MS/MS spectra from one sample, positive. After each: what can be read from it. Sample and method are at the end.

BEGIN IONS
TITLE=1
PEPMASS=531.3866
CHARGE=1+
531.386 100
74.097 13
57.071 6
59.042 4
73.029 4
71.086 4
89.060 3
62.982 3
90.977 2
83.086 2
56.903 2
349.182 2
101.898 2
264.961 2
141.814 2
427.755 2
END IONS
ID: The ion is C27H56NaO8+. Another ion of the same compound would help confirm this. Retention time: 13.3 min.

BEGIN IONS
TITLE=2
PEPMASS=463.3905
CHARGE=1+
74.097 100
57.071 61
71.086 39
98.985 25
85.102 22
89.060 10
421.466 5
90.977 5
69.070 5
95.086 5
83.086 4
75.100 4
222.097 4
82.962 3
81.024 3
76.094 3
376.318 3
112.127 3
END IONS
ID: Likely formula C26H55O4P ([M+H]+, ion C26H56O4P+). Estimated probability 0.74. Retention time: 13.3 min.
Possible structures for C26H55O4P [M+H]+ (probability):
ditridecyl hydrogen phosphate, CCCCCCCCCCCCCOP(=O)(O)OCCCCCCCCCCCCC (0.29)
bis(11-methyldodecyl) hydrogen phosphate, CC(C)CCCCCCCCCCOP(=O)(O)OCCCCCCCCCCC(C)C (0.06)
not listed (0.65)
Peaks:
98.985 = H4O4P+
95.086 = C7H11+
85.102 = C6H13+
83.086 = C6H11+
71.086 = C5H11+
69.070 = C5H9+
57.071 = C4H9+

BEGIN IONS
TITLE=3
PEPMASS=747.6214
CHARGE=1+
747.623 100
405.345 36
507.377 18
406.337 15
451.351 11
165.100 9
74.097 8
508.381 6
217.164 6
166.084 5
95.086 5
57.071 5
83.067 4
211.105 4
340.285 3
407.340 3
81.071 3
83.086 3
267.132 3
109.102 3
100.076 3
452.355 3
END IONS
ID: By mass alone: 109.102 C8H13+, 100.076 C5H10NO+, 83.086 C6H11+. Retention time: 13.3 min.

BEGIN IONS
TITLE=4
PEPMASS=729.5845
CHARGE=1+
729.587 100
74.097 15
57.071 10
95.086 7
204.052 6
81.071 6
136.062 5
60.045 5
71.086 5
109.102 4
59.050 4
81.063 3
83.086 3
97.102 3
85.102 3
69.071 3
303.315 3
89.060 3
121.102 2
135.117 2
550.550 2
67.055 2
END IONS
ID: By mass alone: 136.062 C5H6N5+, 109.102 C8H13+, 97.102 C7H13+, 95.086 C7H11+, 89.060 C4H9O2+, 85.102 C6H13+, 83.086 C6H11+. Retention time: 13.4 min.

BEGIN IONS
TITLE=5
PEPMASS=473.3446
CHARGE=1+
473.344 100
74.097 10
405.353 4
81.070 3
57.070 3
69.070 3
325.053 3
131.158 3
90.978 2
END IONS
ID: By mass alone: 81.070 C6H9+, 74.097 C4H12N+, 69.070 C5H9+, 57.070 C4H9+. Retention time: 13.4 min.

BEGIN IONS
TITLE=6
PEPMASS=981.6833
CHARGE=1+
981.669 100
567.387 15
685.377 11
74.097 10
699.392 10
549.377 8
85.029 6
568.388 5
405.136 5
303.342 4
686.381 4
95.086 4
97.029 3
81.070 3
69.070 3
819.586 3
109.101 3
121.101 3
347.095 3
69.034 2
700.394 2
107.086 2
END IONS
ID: By mass alone: 109.101 C8H13+, 107.086 C8H11+, 97.029 C5H5O2+, 95.086 C7H11+, 85.029 C4H5O2+, 81.070 C6H9+, 69.070 C5H9+, 69.034 C4H5O+. Retention time: 13.4 min.

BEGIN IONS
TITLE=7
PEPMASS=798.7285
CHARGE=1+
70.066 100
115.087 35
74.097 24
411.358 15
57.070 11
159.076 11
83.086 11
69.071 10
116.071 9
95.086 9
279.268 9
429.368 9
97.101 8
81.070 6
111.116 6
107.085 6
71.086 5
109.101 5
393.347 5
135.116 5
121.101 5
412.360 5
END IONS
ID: By mass alone: 159.076 C6H11N2O3+, 116.071 C5H10NO2+, 115.087 C5H11N2O+, 111.116 C8H15+, 107.085 C8H11+, 97.101 C7H13+, 95.086 C7H11+, 83.086 C6H11+, 81.070 C6H9+, 74.097 C4H12N+, 71.086 C5H11+. Retention time: 13.4 min.

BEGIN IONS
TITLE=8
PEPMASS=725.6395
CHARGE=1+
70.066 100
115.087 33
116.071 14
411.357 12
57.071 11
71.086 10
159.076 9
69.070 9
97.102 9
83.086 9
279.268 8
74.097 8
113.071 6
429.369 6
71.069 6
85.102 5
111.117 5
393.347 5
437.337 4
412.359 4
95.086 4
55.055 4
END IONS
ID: Ion formula probably C43H85N2O6+. Estimated probability 0.65. Retention time: 13.5 min.
Peaks:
429.369 = C24H49N2O4+
393.347 = C24H45N2O2+
279.268 = C19H35O+
159.076 = C6H11N2O3+
116.071 = C5H10NO2+
115.087 = C5H11N2O+
113.071 = C5H9N2O+
111.117 = C8H15+
97.102 = C7H13+
95.086 = C7H11+
85.102 = C6H13+
83.086 = C6H11+
74.097 = C4H12N+
71.086 = C5H11+
70.066 = C4H8N+
69.070 = C5H9+
57.071 = C4H9+
55.055 = C4H7+

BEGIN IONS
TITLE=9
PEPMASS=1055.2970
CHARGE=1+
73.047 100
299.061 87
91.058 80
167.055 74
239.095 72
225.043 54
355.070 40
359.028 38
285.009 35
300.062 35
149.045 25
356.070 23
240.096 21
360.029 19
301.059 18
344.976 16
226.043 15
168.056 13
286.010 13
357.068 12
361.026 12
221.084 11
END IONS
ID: Reads as siloxane background ion. Estimated probability 0.95. Retention time: 13.5 min.

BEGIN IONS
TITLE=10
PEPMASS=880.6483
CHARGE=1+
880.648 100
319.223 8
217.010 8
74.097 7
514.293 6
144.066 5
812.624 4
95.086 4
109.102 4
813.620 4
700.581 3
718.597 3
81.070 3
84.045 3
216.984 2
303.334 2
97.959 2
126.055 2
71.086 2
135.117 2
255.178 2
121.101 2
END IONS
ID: Precursor loses C6H10O5 to 718.597. By mass alone: 144.066 C6H10NO3+, 126.055 C6H8NO2+, 95.086 C7H11+, 81.070 C6H9+, 74.097 C4H12N+, 71.086 C5H11+. Retention time: 13.6 min.

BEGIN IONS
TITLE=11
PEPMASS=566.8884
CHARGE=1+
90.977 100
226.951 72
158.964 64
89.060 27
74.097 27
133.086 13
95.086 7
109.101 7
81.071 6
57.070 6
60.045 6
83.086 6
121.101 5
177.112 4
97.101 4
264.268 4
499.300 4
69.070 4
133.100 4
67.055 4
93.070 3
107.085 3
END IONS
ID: Reads as inorganic or metal-containing ion. Estimated probability 0.80. Retention time: 13.6 min.

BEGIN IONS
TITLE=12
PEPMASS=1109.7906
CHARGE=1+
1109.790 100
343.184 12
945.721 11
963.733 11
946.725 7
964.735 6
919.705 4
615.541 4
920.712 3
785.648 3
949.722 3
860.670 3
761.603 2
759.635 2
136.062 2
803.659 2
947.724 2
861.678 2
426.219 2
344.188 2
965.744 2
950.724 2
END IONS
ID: Precursor loses C6H10O4 to 963.733. By mass alone: 136.062 C5H6N5+. Retention time: 13.6 min.

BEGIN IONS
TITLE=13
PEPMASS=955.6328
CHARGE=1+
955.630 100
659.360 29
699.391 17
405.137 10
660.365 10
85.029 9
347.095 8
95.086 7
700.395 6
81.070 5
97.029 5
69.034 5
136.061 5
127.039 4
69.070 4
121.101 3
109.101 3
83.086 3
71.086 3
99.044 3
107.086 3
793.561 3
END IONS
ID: By mass alone: 127.039 C6H7O3+, 109.101 C8H13+, 107.086 C8H11+, 99.044 C5H7O2+, 97.029 C5H5O2+, 95.086 C7H11+, 83.086 C6H11+, 81.070 C6H9+, 71.086 C5H11+, 69.070 C5H9+, 69.034 C4H5O+. Retention time: 13.6 min.

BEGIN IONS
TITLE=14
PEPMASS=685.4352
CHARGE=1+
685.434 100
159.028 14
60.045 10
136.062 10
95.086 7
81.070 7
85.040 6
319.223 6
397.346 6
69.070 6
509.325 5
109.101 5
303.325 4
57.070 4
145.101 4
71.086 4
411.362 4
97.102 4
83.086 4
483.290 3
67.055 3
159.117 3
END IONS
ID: Ion formula probably C42H63NaO4P+. Class: Organic phosphoric acids and derivatives. Another ion of the same compound would help confirm this. Estimated probability 0.86. Retention time: 13.6 min.
Peaks:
685.434 = C42H63NaO4P+ (precursor)
411.362 = C29H47O+
397.346 = C28H45O+
109.101 = C8H13+
97.102 = C7H13+
95.086 = C7H11+
83.086 = C6H11+
81.070 = C6H9+
71.086 = C5H11+
69.070 = C5H9+
67.055 = C5H7+
57.070 = C4H9+

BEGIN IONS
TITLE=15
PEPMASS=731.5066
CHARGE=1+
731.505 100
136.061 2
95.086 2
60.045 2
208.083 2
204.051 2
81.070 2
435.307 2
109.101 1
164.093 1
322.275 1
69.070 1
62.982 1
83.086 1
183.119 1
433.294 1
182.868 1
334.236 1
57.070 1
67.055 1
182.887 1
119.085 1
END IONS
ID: By mass alone: 164.093 C7H10N5+, 119.085 C9H11+, 109.101 C8H13+, 95.086 C7H11+, 83.086 C6H11+, 81.070 C6H9+, 69.070 C5H9+. Retention time: 13.6 min.

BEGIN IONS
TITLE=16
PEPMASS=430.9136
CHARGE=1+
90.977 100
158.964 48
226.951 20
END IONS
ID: Probably not a sample metabolite as such: salt cluster ion, C6H6O12Na7+. Estimated probability 0.84. Retention time: 13.6 min.

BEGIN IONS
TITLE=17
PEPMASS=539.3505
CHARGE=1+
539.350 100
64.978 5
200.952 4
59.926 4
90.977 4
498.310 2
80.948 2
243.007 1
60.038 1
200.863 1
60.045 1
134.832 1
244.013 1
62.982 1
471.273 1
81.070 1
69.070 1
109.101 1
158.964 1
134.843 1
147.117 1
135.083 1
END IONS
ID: By mass alone: 109.101 C8H13+, 81.070 C6H9+, 69.070 C5H9+, 60.045 C2H6NO+. Retention time: 13.6 min.

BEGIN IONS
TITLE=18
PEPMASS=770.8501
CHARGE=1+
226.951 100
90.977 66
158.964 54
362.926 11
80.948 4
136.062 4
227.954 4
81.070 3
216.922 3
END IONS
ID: Probably not a sample metabolite as such: salt cluster ion, C11H11O22Na12+. A better scan would help confirm this. Estimated probability 0.87. Retention time: 13.6 min.

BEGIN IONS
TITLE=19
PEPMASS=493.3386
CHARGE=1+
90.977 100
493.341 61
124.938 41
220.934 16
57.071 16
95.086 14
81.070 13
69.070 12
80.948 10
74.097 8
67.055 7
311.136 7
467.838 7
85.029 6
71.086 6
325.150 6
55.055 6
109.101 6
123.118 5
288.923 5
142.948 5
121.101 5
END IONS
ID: By mass alone: 109.101 C8H13+, 95.086 C7H11+, 85.029 C4H5O2+, 74.097 C4H12N+, 69.070 C5H9+. Retention time: 13.6 min.

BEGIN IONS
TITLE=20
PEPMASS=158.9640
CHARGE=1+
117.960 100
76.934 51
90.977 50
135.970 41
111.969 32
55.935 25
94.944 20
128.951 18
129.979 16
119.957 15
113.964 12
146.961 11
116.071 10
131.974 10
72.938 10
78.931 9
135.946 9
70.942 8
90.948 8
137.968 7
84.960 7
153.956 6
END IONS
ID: Reads as inorganic or metal-containing ion. Estimated probability 0.80. Retention time: 13.6 min.

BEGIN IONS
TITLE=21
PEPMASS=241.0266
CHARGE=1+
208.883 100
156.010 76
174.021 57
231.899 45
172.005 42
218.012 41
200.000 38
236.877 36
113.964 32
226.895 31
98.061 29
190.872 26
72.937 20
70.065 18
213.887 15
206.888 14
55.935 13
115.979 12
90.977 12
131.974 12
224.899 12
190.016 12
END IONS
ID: Reads as inorganic or metal-containing ion. Estimated probability 0.80. Retention time: 13.7 min.

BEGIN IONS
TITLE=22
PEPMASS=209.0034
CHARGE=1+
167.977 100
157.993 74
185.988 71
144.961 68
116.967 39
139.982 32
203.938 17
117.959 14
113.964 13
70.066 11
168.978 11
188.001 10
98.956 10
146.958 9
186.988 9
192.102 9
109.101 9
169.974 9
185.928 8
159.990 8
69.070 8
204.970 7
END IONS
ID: Reads as inorganic or metal-containing ion. Estimated probability 0.80. Retention time: 13.8 min.

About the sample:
Source given for the study: environmental samples
Instrument: Q Exactive HF
Study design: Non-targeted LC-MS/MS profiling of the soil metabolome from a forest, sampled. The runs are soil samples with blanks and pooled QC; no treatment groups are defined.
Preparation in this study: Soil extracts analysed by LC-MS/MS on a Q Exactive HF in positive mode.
Method: positive mode LC-MS/MS, Q Exactive HF
Setting: forest
Material: forest soil
Title: Tuebingen Forest Soil Meta-Metabolome
MassIVE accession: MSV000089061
